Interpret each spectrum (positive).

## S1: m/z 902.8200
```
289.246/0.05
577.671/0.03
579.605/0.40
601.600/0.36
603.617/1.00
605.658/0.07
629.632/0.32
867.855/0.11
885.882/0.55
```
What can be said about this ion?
Ion formula C57H108NO6+; adduct and structure open. It comes off at 69.9 min.

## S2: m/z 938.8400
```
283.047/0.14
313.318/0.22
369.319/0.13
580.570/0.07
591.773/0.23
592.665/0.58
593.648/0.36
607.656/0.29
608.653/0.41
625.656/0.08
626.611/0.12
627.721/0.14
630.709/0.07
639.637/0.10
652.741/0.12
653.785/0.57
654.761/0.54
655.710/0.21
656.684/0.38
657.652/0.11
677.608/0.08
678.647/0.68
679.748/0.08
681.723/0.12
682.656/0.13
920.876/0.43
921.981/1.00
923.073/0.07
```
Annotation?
Best ion formula, uncertain: C61H110NO5+. The selected precursor is its M+2 isotope peak. It comes off at 70.2 min.

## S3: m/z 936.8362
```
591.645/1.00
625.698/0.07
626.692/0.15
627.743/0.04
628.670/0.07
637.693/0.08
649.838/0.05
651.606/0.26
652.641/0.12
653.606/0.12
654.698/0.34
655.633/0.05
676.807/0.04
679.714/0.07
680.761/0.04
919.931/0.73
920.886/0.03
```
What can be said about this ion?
Best ion formula, uncertain: C61H110NO5+. It comes off at 70.3 min.
Assigned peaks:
  679.714 C49H91+
  653.606 C41H81O5+
  652.641 C45H82NO+
  651.606 C45H79O2+
  591.645 C41H83O+

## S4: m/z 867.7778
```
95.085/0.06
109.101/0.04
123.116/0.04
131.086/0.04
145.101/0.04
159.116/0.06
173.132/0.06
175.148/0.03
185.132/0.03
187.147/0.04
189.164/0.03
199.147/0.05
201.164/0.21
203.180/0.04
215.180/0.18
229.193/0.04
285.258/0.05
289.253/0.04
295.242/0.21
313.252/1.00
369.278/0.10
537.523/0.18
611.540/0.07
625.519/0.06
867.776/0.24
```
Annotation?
Best ion formula, uncertain: C57H103O5+. A better scan would help confirm this. Estimated probability 0.79. It comes off at 69.6 min.
Assigned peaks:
  867.776 C57H103O5+ (precursor)
  625.519 C41H69O4+
  611.540 C41H71O3+
  537.523 C35H69O3+
  369.278 C25H37O2+
  313.252 C22H33O+
  295.242 C22H31+
  289.253 C20H33O+
  285.258 C21H33+
  215.180 C16H23+
  201.164 C15H21+
  199.147 C15H19+
  173.132 C13H17+
  159.116 C12H15+
  109.101 C8H13+
  95.085 C7H11+

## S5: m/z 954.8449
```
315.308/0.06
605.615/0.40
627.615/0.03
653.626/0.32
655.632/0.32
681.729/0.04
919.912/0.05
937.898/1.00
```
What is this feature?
Best ion formula, uncertain: C61H112NO6+. It comes off at 69.7 min.

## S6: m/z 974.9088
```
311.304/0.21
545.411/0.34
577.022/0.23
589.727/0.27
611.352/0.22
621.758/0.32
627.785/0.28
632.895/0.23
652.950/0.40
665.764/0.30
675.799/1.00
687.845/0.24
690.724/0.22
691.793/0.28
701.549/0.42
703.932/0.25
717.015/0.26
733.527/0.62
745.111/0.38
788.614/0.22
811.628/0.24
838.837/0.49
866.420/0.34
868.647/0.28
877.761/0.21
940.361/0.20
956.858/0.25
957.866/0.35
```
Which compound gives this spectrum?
Best ion formula, uncertain: C62H120NO6+. It comes off at 70.3 min.

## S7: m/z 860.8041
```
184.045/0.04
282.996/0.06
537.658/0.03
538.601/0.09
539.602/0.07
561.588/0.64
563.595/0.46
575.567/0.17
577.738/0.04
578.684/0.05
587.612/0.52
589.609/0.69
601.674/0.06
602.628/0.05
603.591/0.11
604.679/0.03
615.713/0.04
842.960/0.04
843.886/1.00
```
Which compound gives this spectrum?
Best ion formula, uncertain: C55H106NO5+. A better scan would help confirm this. It comes off at 69.7 min.

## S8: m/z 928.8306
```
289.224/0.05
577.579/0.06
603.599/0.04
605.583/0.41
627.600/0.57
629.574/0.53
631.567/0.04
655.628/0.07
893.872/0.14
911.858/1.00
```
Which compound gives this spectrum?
Best ion formula, uncertain: C59H110NO6+. It comes off at 69.4 min.

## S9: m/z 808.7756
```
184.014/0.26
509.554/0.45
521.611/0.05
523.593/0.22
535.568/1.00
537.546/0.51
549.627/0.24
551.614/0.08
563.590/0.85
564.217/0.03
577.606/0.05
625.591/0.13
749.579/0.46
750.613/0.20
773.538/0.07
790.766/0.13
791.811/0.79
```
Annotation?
Best ion formula, uncertain: C51H102NO5+. It comes off at 69.8 min.

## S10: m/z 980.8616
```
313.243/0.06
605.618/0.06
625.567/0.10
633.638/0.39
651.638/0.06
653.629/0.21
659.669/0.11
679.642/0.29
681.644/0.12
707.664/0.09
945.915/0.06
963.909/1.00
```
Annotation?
Best ion formula, uncertain: C63H114NO6+. It comes off at 69.9 min.

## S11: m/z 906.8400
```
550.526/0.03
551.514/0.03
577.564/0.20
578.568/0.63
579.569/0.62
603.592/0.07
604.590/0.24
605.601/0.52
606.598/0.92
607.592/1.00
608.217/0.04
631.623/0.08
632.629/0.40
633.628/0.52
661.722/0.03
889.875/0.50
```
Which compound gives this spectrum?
Best ion formula, uncertain: C57H110NO6+. The selected precursor is its M+2 isotope peak. It comes off at 70.0 min.

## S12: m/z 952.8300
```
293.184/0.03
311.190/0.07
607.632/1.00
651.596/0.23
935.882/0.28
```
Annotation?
Best ion formula, uncertain: C61H110NO6+. Some main peaks are unassigned, so the spectrum may be mixed. It comes off at 69.8 min.

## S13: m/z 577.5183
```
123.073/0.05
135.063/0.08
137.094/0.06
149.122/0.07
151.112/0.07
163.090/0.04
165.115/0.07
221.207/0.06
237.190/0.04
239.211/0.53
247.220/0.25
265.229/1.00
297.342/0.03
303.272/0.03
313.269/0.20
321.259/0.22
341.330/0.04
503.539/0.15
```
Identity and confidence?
Ion formula C37H69O4+; adduct and structure open. A better scan would help confirm this. Some main peaks are unassigned, so the spectrum may be mixed. It comes off at 70.3 min.

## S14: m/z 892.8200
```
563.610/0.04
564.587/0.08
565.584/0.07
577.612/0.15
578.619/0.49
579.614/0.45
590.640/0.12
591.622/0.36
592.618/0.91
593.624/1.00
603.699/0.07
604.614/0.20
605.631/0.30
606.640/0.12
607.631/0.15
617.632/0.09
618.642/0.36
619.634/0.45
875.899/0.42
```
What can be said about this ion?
Best ion formula, uncertain: C56H108NO6+. The selected precursor is its M+2 isotope peak. It comes off at 69.5 min.

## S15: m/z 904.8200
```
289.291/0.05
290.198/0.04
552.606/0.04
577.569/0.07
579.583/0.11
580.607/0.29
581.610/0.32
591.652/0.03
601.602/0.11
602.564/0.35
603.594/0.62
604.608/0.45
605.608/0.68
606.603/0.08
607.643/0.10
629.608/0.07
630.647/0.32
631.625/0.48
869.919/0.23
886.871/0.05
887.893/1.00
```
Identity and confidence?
Best ion formula, uncertain: C57H108NO6+. The selected precursor is its M+2 isotope peak. It comes off at 69.6 min.

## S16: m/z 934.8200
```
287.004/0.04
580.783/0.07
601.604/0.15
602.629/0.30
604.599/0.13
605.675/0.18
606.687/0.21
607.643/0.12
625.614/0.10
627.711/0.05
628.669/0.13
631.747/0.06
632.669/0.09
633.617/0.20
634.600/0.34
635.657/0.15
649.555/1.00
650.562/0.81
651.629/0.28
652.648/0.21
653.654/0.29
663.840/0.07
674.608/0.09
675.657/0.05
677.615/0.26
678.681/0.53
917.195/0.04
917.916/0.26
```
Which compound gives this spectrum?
Best ion formula, uncertain: C61H108NO5+. Another ion of the same compound would help confirm this. It comes off at 69.9 min.

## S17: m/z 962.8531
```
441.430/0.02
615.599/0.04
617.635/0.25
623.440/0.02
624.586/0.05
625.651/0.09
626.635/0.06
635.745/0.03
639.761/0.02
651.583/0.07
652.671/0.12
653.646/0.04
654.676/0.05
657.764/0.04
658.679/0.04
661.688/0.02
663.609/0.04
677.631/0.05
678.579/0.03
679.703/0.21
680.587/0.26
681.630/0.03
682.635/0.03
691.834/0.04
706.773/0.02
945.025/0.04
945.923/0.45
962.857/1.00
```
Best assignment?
Best ion formula, uncertain: C63H112NO5+. Another ion of the same compound would help confirm this. It comes off at 70.1 min.

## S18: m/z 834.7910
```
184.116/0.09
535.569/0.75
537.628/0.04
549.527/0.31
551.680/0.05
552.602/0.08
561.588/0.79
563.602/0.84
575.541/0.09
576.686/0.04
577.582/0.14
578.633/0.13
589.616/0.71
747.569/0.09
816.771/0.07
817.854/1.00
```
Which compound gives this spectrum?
Best ion formula, uncertain: C53H104NO5+. A better scan would help confirm this. Estimated probability 0.75. It comes off at 69.6 min.
Assigned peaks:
  575.541 C38H71O3+

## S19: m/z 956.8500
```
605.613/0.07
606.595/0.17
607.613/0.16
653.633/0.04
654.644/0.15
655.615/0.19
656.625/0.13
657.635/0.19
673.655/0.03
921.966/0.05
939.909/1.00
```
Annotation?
Best ion formula, uncertain: C61H112NO6+. The selected precursor is its M+2 isotope peak. It comes off at 69.7 min.

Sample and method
Source: Homo sapiens
Acquired on: LTQ Orbitrap Velos
Preparation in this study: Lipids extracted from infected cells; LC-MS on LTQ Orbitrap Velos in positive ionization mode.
Sample: strain: 2B4; method: lipidomics, positive ionization, LTQ Orbitrap Velos; time: 48 h post-infection; treatment: icSARS-CoV infection; dose: MOI 5; material: cells
Study: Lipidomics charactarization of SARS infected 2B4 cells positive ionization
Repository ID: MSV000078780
